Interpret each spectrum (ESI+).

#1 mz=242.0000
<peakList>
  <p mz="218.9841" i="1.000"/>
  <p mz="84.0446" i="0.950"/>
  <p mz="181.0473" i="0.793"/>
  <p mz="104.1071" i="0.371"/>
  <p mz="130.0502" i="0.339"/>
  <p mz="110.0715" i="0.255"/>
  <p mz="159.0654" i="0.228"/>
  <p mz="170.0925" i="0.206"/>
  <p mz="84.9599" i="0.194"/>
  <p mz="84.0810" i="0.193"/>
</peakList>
Likely inorganic or metal-containing ion. A better scan would help confirm this. Observed at 13 s.

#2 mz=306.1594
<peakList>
  <p mz="306.1595" i="1.000" label="C11H24N5O3S+ precursor"/>
  <p mz="70.0656" i="0.872" label="C4H8N+"/>
  <p mz="175.1193" i="0.494" label="C6H15N4O2+"/>
  <p mz="72.0812" i="0.361" label="C4H10N+"/>
  <p mz="175.0019" i="0.351"/>
  <p mz="86.0966" i="0.329" label="C5H12N+"/>
  <p mz="84.0810" i="0.264" label="C5H10N+"/>
  <p mz="84.0446" i="0.231" label="C4H6NO+"/>
  <p mz="60.0562" i="0.218"/>
  <p mz="289.1331" i="0.211" label="C11H21N4O3S+"/>
</peakList>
Best ion formula, uncertain: C11H24N5O3S+. Likely class: Carboxylic acids and derivatives. A better scan would help confirm this. Observed at 19 s.
Ranked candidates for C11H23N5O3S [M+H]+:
  0.26 Arginylmethionine, CSCCC(NC(=O)C(N)CCCNC(=N)N)C(=O)O
  0.03 methionylarginine, CSCCC(N)C(=O)NC(CCCNC(=N)N)C(=O)O
  0.71 not listed

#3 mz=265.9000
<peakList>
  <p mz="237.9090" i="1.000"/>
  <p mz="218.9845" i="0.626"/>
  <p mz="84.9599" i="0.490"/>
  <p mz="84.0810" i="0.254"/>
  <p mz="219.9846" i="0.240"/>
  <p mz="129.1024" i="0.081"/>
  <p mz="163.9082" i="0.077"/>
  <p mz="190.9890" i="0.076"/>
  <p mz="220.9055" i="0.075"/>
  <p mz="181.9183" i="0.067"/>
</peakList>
Likely inorganic or metal-containing ion. Observed at 12 s.

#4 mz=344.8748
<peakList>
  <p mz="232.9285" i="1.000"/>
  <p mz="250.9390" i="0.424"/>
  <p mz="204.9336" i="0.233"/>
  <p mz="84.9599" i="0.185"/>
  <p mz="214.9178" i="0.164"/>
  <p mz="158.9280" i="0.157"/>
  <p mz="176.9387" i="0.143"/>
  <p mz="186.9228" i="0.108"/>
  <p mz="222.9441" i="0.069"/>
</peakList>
Likely inorganic or metal-containing ion. Observed at 12 s.

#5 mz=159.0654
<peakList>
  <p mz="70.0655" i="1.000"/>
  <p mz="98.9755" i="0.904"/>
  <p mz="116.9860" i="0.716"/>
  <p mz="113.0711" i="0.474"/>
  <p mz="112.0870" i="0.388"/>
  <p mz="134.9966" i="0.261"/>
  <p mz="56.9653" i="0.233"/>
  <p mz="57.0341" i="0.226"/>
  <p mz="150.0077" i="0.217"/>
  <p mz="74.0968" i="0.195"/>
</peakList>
Fragments with one fitting formula: 113.0711 C5H9N2O+, 57.0341 C3H5O+. Observed at 13 s.

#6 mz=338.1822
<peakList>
  <p mz="338.1824" i="1.000" label="C15H24N5O4+ precursor"/>
  <p mz="70.0655" i="0.762" label="C4H8N+"/>
  <p mz="175.1192" i="0.598" label="C6H15N4O2+"/>
  <p mz="136.0759" i="0.316" label="C8H10NO+"/>
  <p mz="60.0561" i="0.223"/>
  <p mz="321.1561" i="0.189" label="C15H21N4O4+"/>
  <p mz="112.0871" i="0.167" label="C5H10N3+"/>
  <p mz="158.0927" i="0.121" label="C6H12N3O2+"/>
  <p mz="116.0708" i="0.085" label="C5H10NO2+"/>
  <p mz="206.0927" i="0.080" label="C10H12N3O2+"/>
</peakList>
Tentatively Arginyltyrosine, N=C(N)NCCCC(N)C(=O)NC(Cc1ccc(O)cc1)C(=O)O or a related isomer (C15H23N5O4, [M+H]+). Likely class: Carboxylic acids and derivatives. Observed at 16 s.
Ranked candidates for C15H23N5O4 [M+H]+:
  0.25 Arginyltyrosine, N=C(N)NCCCC(N)C(=O)NC(Cc1ccc(O)cc1)C(=O)O
  0.10 Kyotorphin, N=C(N)NCCCC(NC(=O)C(N)Cc1ccc(O)cc1)C(=O)O
  0.65 not listed

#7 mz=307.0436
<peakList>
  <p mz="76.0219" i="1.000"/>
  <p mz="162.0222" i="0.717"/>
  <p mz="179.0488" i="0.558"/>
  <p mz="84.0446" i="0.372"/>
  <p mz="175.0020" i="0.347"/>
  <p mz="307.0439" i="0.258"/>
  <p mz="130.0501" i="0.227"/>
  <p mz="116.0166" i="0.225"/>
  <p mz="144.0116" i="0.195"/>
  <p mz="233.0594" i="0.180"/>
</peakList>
Neutral losses: C5H8O4 to 175.0020. Fragments with one fitting formula: 130.0501 C5H8NO3+, 84.0446 C4H6NO+. Commonly read as 84.0446 (glutamate or glutamine fragment), though other structures fit. Observed at 17 s.

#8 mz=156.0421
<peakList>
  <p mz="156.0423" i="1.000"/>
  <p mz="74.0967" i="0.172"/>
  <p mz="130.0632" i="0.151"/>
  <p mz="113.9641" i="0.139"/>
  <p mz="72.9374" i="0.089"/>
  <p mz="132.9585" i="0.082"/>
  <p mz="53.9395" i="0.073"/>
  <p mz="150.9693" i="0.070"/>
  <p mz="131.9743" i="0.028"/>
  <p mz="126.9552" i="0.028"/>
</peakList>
Likely inorganic or metal-containing ion. A better scan would help confirm this. Observed at 4 s.

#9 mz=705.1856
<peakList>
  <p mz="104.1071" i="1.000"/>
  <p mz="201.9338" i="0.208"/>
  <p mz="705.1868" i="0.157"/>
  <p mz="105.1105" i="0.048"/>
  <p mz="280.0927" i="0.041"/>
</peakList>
The ion is C27H38NaO20+. A better scan would help confirm this. Much of the strong signal is not assigned to this ion. Observed at 15 s.

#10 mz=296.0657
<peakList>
  <p mz="104.1071" i="1.000" label="C5H14NO+ choline"/>
  <p mz="236.9928" i="0.263" label="C5H11KO6P+ from *CCOP(=O)([O-])OCC(O)CO"/>
  <p mz="296.0660" i="0.220" label="C8H20KNO6P+ precursor"/>
  <p mz="86.0966" i="0.163" label="C5H12N+"/>
</peakList>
Likely Glycero-3-phosphocholine, C[N+](C)(C)CCOP(=O)([O-])OCC(O)CO (C8H20NO6P, [M+K]+). Likely class: Glycerophospholipids. Observed at 14 s.
Ranked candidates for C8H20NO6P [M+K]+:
  0.87 Glycero-3-phosphocholine, C[N+](C)(C)CCOP(=O)([O-])OCC(O)CO
  0.13 not listed

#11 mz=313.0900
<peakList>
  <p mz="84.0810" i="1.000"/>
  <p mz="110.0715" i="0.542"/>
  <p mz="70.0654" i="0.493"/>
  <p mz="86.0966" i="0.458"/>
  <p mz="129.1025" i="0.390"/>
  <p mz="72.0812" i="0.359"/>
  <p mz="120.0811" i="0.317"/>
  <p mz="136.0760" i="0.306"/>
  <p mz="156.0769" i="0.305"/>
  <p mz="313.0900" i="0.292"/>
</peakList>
Fragments with one fitting formula: 156.0769 C6H10N3O2+, 136.0760 C8H10NO+, 129.1025 C6H13N2O+, 120.0811 C8H10N+, 110.0715 C5H8N3+, 86.0966 C5H12N+, 84.0810 C5H10N+, 72.0812 C4H10N+, 70.0654 C4H8N+. Commonly read as 136.0760 (tyrosine immonium), 120.0811 (phenylalanine immonium), 110.0715 (histidine immonium), though other structures fit. Candidate ion formulas, none certain: C8H18N4O7P+ (84% of fragment height). Observed at 18 s.

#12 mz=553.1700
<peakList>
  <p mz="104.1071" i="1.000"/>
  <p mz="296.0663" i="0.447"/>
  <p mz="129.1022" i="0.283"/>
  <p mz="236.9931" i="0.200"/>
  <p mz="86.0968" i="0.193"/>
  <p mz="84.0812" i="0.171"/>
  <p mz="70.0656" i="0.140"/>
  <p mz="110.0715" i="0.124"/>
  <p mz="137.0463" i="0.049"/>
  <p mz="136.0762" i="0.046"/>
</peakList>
Fragments with one fitting formula: 129.1022 C6H13N2O+, 110.0715 C5H8N3+, 104.1071 C5H14NO+, 86.0968 C5H12N+, 84.0812 C5H10N+, 70.0656 C4H8N+. Commonly read as 104.1071 (choline), 86.0968 (leucine or isoleucine immonium), 84.0812 (lysine or pipecolate immonium), though other structures fit. Observed at 18 s.

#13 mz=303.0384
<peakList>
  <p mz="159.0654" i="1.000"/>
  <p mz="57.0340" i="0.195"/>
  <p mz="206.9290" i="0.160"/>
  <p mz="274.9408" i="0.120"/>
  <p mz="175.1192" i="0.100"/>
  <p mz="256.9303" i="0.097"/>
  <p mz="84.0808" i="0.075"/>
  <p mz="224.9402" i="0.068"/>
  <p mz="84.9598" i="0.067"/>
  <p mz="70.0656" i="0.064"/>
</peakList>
Likely inorganic or metal-containing ion. A better scan would help confirm this. Observed at 11 s.

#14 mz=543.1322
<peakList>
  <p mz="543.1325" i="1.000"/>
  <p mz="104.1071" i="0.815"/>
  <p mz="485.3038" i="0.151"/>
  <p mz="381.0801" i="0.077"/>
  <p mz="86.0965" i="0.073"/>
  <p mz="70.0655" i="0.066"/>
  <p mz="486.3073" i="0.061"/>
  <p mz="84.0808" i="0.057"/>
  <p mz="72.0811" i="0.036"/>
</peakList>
The ion is C21H28NaO15+. A better scan would help confirm this. Observed at 15 s.

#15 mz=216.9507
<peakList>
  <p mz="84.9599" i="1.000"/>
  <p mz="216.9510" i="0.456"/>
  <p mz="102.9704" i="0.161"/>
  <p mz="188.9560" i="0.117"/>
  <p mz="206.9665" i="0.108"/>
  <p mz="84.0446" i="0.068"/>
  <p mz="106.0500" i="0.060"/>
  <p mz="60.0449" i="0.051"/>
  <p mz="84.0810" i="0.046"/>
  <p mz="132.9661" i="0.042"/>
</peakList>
Likely inorganic or metal-containing ion. Observed at 13 s.

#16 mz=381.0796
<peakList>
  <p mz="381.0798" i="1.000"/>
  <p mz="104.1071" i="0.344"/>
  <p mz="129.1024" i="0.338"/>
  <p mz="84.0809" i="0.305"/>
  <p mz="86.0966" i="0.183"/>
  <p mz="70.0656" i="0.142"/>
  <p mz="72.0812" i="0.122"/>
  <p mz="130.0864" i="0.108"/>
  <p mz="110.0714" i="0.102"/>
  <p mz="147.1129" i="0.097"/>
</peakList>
Fragments with one fitting formula: 147.1129 C6H15N2O2+, 130.0864 C6H12NO2+, 129.1024 C6H13N2O+, 110.0714 C5H8N3+, 104.1071 C5H14NO+, 86.0966 C5H12N+, 84.0809 C5H10N+, 72.0812 C4H10N+, 70.0656 C4H8N+. Commonly read as 110.0714 (histidine immonium), 104.1071 (choline), 86.0966 (leucine or isoleucine immonium), though other structures fit. Observed at 14 s.

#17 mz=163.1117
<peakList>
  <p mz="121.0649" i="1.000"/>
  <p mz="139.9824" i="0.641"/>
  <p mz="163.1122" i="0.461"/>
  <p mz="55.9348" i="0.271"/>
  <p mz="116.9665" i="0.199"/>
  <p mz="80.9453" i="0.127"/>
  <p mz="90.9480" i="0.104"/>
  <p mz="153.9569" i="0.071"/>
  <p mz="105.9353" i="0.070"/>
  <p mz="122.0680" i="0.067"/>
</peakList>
Likely formula C11H14O ([M+H]+, ion C11H15O+). Observed at 5 s.

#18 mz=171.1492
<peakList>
  <p mz="171.1493" i="1.000" label="C9H19N2O+ precursor"/>
  <p mz="89.0710" i="0.891" label="C3H9N2O+"/>
  <p mz="72.0447" i="0.706" label="C3H6NO+"/>
  <p mz="148.9771" i="0.413"/>
  <p mz="130.9665" i="0.191"/>
  <p mz="83.0857" i="0.179" label="C6H11+"/>
  <p mz="89.9400" i="0.119"/>
  <p mz="55.0546" i="0.087" label="C4H7+"/>
  <p mz="125.9610" i="0.084"/>
  <p mz="107.9503" i="0.077"/>
</peakList>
Tentatively 3-Cyclohexyl-1,1-dimethylurea, CN(C)C(=O)NC1CCCCC1 or a related isomer (C9H18N2O, [M+H]+). Observed at 3 s.
Ranked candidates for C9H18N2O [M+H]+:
  0.35 3-Cyclohexyl-1,1-dimethylurea, CN(C)C(=O)NC1CCCCC1
  0.65 not listed

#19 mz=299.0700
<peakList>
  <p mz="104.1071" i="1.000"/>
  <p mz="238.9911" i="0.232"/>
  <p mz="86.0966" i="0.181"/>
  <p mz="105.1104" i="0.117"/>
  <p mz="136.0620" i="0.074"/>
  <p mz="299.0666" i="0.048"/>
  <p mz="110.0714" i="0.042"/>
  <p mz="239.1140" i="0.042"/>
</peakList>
Fragments with one fitting formula: 86.0966 C5H12N+. Commonly read as 86.0966 (leucine or isoleucine immonium), though other structures fit. Candidate ion formulas, none certain: C14H17Cl2N2O+ (61% of fragment height). Observed at 14 s.

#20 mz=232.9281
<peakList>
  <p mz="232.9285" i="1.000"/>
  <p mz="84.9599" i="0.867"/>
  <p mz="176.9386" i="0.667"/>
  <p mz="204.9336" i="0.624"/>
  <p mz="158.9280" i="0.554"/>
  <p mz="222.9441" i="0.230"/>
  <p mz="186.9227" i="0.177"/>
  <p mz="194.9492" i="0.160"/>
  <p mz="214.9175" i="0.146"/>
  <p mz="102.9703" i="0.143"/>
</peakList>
Likely inorganic or metal-containing ion. Observed at 13 s.

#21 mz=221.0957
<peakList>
  <p mz="104.0530" i="1.000" label="C4H10NS+"/>
  <p mz="72.0812" i="0.974" label="C4H10N+"/>
  <p mz="150.0586" i="0.942" label="C5H12NO2S+"/>
  <p mz="74.0604" i="0.583" label="C3H8NO+"/>
  <p mz="56.0501" i="0.411" label="C3H6N+"/>
  <p mz="133.0319" i="0.295" label="C5H9O2S+"/>
  <p mz="86.0966" i="0.285" label="C5H12N+"/>
  <p mz="60.0449" i="0.240" label="C2H6NO+"/>
  <p mz="127.0867" i="0.204" label="C6H11N2O+"/>
  <p mz="173.0921" i="0.178" label="C7H13N2O3+"/>
</peakList>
Tentatively Alanyl-methionine, CSCCC(NC(=O)C(C)N)C(=O)O or a related isomer (C8H16N2O3S, [M+H]+). Likely class: Carboxylic acids and derivatives. Observed at 19 s.
Ranked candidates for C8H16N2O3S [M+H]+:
  0.54 Alanyl-methionine, CSCCC(NC(=O)C(C)N)C(=O)O
  0.46 not listed

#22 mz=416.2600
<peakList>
  <p mz="86.0966" i="1.000" label="C5H12N+"/>
  <p mz="129.1024" i="0.840" label="C6H13N2O+"/>
  <p mz="70.0655" i="0.517" label="C4H8N+"/>
  <p mz="416.2644" i="0.439" label="C17H34N7O5+ precursor"/>
  <p mz="84.0810" i="0.390" label="C5H10N+"/>
  <p mz="72.0812" i="0.351" label="C4H10N+"/>
  <p mz="147.1130" i="0.305" label="C6H15N2O2+"/>
  <p mz="130.0866" i="0.230" label="C6H12NO2+"/>
  <p mz="120.0811" i="0.170" label="C8H10N+"/>
  <p mz="260.1974" i="0.150" label="C12H26N3O3+"/>
</peakList>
Likely formula C17H33N7O5 ([M+H]+, ion C17H34N7O5+). A better scan would help confirm this. Observed at 20 s.

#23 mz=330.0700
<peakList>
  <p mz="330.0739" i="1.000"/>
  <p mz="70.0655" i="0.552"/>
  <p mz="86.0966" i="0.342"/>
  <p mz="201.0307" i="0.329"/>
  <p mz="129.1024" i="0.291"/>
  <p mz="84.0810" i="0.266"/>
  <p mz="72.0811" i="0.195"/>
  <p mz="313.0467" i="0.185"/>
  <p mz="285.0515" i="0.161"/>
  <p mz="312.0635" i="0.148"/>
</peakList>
Fragments with one fitting formula: 129.1024 C6H13N2O+, 86.0966 C5H12N+, 84.0810 C5H10N+, 72.0811 C4H10N+, 70.0655 C4H8N+. Commonly read as 86.0966 (leucine or isoleucine immonium), 84.0810 (lysine or pipecolate immonium), 70.0655 (proline immonium), though other structures fit. Candidate ion formulas, none certain: C10H17KN3O7+ (69% of fragment height). Observed at 17 s.

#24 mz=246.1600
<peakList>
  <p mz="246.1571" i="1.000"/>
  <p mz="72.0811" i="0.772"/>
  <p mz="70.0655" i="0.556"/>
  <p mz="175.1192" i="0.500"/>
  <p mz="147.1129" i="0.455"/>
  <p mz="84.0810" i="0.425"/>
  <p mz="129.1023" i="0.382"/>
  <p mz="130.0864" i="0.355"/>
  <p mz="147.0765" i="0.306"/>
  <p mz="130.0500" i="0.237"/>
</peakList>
Fragments with one fitting formula: 84.0810 C5H10N+, 72.0811 C4H10N+, 70.0655 C4H8N+. Commonly read as 84.0810 (lysine or pipecolate immonium), 70.0655 (proline immonium), though other structures fit. Observed at 13 s.

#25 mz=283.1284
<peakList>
  <p mz="74.0604" i="1.000" label="C3H8NO+"/>
  <p mz="136.0759" i="0.662" label="C8H10NO+"/>
  <p mz="182.0815" i="0.537" label="C9H12NO3+"/>
  <p mz="72.0812" i="0.318" label="C4H10N+"/>
  <p mz="165.0550" i="0.297" label="C9H9O3+"/>
  <p mz="283.1272" i="0.138" label="C13H19N2O5+ precursor"/>
  <p mz="120.0808" i="0.116" label="C8H10N+"/>
  <p mz="86.0966" i="0.116" label="C5H12N+"/>
  <p mz="237.1237" i="0.100" label="C12H17N2O3+"/>
  <p mz="110.0714" i="0.100"/>
</peakList>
[M+H]+ of C13H18N2O5; probably Thr-Tyr, CC(O)C(N)C(=O)NC(Cc1ccc(O)cc1)C(=O)O or a near isomer. Likely class: Carboxylic acids and derivatives. Observed at 20 s.
Ranked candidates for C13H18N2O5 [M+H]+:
  0.74 Thr-Tyr, CC(O)C(N)C(=O)NC(Cc1ccc(O)cc1)C(=O)O
  0.26 not listed

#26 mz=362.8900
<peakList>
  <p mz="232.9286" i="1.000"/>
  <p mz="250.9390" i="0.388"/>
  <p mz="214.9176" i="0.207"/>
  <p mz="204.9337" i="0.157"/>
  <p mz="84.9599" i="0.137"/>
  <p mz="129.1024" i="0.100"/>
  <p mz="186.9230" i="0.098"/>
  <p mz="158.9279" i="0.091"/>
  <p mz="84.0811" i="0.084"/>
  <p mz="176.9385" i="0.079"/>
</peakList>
Likely inorganic or metal-containing ion. Observed at 12 s.

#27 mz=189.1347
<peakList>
  <p mz="184.0127" i="1.000"/>
  <p mz="70.0655" i="0.623" label="C4H8N+"/>
  <p mz="130.0864" i="0.547" label="C6H12NO2+"/>
  <p mz="60.0561" i="0.383"/>
  <p mz="72.0811" i="0.378" label="C4H10N+"/>
  <p mz="166.0021" i="0.308"/>
  <p mz="189.1349" i="0.266" label="C7H17N4O2+ precursor"/>
  <p mz="84.0810" i="0.196" label="C5H10N+"/>
  <p mz="172.1083" i="0.122" label="C7H14N3O2+"/>
  <p mz="185.0138" i="0.117"/>
</peakList>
Likely formula C7H16N4O2 ([M+H]+, ion C7H17N4O2+). Observed at 14 s.

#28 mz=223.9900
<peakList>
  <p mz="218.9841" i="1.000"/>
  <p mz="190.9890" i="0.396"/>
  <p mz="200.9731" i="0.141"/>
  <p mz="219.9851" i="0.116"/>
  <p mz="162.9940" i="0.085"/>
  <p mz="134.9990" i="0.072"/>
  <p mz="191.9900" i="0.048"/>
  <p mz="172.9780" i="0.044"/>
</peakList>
Likely metal adduct ion. Observed at 12 s.

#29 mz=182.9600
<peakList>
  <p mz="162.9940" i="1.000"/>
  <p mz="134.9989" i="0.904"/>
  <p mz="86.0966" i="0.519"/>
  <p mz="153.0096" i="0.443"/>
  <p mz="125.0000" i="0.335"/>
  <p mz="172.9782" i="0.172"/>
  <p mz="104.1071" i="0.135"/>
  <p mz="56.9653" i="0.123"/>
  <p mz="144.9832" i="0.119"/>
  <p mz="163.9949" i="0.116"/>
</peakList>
No confident match or formula. Observed at 12 s.

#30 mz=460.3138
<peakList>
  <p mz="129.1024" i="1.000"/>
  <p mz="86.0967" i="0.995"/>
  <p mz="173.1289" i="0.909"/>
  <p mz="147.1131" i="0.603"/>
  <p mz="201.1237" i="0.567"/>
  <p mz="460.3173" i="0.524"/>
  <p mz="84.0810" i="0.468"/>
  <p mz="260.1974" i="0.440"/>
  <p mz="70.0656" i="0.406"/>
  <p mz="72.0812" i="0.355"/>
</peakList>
Fragments with one fitting formula: 173.1289 C8H17N2O2+, 147.1131 C6H15N2O2+, 129.1024 C6H13N2O+, 86.0967 C5H12N+, 84.0810 C5H10N+, 72.0812 C4H10N+, 70.0656 C4H8N+. Commonly read as 86.0967 (leucine or isoleucine immonium), 84.0810 (lysine or pipecolate immonium), 70.0656 (proline immonium), though other structures fit. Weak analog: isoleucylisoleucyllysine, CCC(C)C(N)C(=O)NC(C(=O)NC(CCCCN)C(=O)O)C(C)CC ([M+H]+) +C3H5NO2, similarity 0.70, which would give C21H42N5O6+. Observed at 20 s.

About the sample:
Source: Mus musculus
Mass spectrometer: Q Exactive
Study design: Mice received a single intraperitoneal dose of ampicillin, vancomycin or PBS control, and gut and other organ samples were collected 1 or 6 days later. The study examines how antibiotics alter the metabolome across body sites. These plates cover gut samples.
Extract: methanol-water (1:1)
Method: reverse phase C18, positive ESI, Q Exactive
Project: ABX 3D Mouse Plates 1-16
Tags: 3DMouse
MassIVE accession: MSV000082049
